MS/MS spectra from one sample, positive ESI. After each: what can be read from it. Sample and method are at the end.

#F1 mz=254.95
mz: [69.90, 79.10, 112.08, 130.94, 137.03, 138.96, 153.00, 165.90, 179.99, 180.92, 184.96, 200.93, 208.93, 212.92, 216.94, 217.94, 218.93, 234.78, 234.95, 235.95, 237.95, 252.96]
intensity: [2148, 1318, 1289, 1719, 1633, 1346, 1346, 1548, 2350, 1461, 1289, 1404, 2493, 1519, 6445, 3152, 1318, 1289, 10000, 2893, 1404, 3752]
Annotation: Likely inorganic or metal-containing ion. tR 1.1 min.

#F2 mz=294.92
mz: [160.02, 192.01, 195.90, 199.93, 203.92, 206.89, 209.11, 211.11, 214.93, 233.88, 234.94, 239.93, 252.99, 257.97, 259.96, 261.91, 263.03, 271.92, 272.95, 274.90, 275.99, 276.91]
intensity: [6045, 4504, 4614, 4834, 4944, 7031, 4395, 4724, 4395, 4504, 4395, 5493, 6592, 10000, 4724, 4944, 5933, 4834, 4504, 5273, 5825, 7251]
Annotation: Likely inorganic or metal-containing ion. tR 1.4 min.

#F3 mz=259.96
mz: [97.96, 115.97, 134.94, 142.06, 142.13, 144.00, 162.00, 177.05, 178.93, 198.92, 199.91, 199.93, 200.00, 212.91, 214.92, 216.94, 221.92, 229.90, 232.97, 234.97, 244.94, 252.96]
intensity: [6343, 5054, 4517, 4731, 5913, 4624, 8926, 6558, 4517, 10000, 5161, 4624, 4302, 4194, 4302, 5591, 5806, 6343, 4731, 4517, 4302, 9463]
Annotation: Likely inorganic or metal-containing ion. tR 1.5 min.

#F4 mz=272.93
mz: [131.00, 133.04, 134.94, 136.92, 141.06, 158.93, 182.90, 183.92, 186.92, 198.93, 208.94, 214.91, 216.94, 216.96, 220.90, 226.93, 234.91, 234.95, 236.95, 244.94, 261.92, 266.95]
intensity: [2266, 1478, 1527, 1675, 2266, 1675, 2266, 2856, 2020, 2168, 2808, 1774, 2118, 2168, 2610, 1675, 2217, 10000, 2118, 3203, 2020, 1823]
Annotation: Likely inorganic or metal-containing ion. tR 1.5 min.

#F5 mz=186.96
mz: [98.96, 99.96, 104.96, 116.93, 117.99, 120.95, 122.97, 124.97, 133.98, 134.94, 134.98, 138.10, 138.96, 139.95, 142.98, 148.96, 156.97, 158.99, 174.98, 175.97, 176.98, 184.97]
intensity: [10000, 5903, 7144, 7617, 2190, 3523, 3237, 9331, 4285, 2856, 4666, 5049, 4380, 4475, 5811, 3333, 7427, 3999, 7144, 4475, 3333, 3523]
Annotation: Likely inorganic or metal-containing ion. tR 2.3 min.

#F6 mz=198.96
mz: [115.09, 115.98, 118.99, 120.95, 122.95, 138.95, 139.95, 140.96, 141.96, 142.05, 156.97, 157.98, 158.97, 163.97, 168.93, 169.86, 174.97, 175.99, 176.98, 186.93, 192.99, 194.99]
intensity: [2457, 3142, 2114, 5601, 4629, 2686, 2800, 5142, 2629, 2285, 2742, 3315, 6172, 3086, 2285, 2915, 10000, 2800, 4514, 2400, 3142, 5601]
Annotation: Likely inorganic or metal-containing ion. tR 3.3 min.

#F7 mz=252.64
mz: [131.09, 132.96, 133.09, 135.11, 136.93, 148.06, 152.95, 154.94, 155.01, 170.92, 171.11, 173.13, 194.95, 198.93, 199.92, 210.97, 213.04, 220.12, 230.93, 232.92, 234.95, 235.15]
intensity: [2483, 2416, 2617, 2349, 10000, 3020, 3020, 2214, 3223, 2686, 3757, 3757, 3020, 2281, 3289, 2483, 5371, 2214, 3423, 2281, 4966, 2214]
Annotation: Likely inorganic or metal-containing ion. tR 6.9 min.

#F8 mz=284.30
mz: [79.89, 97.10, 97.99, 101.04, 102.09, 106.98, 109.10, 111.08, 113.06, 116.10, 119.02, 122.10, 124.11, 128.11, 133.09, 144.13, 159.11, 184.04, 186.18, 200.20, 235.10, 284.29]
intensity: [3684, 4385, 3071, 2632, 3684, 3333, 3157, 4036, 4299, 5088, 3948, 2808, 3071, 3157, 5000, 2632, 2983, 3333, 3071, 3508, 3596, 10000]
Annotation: Best ion formula, uncertain: C18H38NO+. A better scan would help confirm this. tR 8.2 min.

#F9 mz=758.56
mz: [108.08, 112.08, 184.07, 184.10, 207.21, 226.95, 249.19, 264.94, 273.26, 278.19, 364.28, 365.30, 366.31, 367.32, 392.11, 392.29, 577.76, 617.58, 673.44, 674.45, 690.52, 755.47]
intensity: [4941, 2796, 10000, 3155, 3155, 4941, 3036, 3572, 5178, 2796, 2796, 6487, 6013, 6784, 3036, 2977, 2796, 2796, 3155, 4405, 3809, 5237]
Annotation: Best ion formula, uncertain: C42H81NO8P+. A better scan would help confirm this. tR 9.7 min.

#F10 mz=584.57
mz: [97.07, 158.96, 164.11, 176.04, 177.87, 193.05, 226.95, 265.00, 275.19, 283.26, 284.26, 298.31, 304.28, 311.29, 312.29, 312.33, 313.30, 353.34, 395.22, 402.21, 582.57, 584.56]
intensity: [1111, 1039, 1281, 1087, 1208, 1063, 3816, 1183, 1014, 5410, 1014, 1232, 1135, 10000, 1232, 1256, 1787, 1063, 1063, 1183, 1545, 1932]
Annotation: Best ion formula, uncertain: C36H74NO4+. A better scan would help confirm this. tR 11.1 min.

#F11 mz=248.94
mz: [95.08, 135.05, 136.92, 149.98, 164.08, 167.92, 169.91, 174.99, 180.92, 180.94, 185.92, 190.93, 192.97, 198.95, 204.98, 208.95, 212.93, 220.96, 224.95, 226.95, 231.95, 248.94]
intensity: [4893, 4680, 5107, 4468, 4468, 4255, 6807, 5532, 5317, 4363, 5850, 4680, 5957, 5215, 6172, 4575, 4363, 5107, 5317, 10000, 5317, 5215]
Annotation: Likely inorganic or metal-containing ion. tR 13.9 min.

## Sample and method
Study organism: Bryozoan and Tunicates
Acquired on: maXis
Preparation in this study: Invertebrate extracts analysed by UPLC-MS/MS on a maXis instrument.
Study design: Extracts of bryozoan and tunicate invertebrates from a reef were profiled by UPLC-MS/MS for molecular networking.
Method: UPLC-MS/MS, maXis
Material: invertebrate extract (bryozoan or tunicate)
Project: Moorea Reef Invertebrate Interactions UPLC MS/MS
